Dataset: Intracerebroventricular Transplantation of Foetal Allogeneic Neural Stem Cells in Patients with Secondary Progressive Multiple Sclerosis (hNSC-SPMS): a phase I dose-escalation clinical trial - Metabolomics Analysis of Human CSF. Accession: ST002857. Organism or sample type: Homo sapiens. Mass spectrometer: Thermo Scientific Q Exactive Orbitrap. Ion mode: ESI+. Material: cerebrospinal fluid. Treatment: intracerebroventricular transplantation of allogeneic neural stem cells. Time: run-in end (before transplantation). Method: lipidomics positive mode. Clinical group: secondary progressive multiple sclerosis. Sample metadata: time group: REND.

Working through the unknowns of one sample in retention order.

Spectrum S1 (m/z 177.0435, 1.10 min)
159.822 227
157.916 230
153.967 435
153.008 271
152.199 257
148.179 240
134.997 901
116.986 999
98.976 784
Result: Reads as calcium adduct ion (CaC5H13O4+). The spectrum may be mixed.

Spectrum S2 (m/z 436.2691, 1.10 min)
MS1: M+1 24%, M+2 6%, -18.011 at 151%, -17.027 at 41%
401.908 363
296.261 299
209.117 999 C12H17O3+
199.884 258
168.016 312
135.080 431 C9H11O+
Result: Best ion formula, uncertain: C24H38NO6+. This scan alone may not settle the call.

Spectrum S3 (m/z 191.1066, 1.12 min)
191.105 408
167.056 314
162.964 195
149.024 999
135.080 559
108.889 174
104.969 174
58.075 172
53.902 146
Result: Ion formula C12H15O2+; adduct and structure open. Another ion of the same compound would help confirm this. Much of the strong signal is not assigned to this ion. The spectrum may be mixed.

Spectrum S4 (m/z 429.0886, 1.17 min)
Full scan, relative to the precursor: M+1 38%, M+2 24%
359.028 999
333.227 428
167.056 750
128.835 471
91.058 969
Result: Reads as siloxane background ion. This scan alone may not settle the call.

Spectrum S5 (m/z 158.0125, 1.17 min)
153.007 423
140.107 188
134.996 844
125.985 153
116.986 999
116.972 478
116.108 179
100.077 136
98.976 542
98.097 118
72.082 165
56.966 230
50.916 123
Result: Reads as inorganic or metal-containing ion. The spectrum may be mixed.

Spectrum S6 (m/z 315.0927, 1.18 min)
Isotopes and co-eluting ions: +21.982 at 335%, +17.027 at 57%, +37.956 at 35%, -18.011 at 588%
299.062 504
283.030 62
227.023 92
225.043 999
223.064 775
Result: Reads as siloxane background ion.

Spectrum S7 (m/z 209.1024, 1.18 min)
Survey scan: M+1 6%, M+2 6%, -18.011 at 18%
209.102 92 C8H17O6+ (precursor)
169.035 49
167.055 999 C5H11O6+ loss of C3H6
149.045 116 C5H9O5+ loss of C3H8O
Result: Best ion formula, uncertain: C8H17O6+.
Chance of each structure for C8H16O6 [M+H]+: propan-2-yl (2S,3R,4R)-2,3,4,5-tetrahydroxypentanoate, CC(C)OC(=O)C(O)C(O)C(O)CO (19%) | something else (81%)

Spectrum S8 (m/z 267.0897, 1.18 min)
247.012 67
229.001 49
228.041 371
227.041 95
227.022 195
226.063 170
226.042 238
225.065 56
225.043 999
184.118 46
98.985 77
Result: Reads as siloxane background ion.

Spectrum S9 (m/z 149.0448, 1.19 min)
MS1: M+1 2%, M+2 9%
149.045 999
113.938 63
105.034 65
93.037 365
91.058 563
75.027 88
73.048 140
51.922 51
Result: Best ion formula, uncertain: C5H9O5+. Another ion of the same compound would help confirm this.

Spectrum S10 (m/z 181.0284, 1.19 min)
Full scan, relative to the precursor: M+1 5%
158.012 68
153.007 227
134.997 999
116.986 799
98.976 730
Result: Reads as calcium adduct ion (CaC6H9N2O2+).

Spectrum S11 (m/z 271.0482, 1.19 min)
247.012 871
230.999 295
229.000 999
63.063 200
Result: Best ion formula, uncertain: C11H12ClN2O4+. Another ion of the same compound would help confirm this. Much of the strong signal is not assigned to this ion.

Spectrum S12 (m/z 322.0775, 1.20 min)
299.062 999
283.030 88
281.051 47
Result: Reads as siloxane background ion.

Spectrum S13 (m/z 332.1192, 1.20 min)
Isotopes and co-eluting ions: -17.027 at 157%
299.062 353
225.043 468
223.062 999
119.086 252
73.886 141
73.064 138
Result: Reads as siloxane background ion.

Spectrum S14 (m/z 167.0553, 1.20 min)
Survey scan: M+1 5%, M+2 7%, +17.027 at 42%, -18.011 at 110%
167.055 999 C5H11O6+ (precursor)
162.043 10
151.024 22 C4H7O6+ loss of CH4
149.045 127 C5H9O5+ loss of H2O
144.032 16
121.017 9
91.058 6
Result: [M+H]+ of C5H10O6; best candidate, uncertain: Xylonic acid, O=C(O)C(O)C(O)C(O)CO.
Chance of each structure for C5H10O6 [M+H]+: Xylonic acid, O=C(O)C(O)C(O)C(O)CO (69%) | something else (31%)

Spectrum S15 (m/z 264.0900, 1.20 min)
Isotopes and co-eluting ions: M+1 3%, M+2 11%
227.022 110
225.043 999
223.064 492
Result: Reads as siloxane background ion.

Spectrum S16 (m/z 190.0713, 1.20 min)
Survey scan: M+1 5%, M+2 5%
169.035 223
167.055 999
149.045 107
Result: Reads as siloxane background ion.
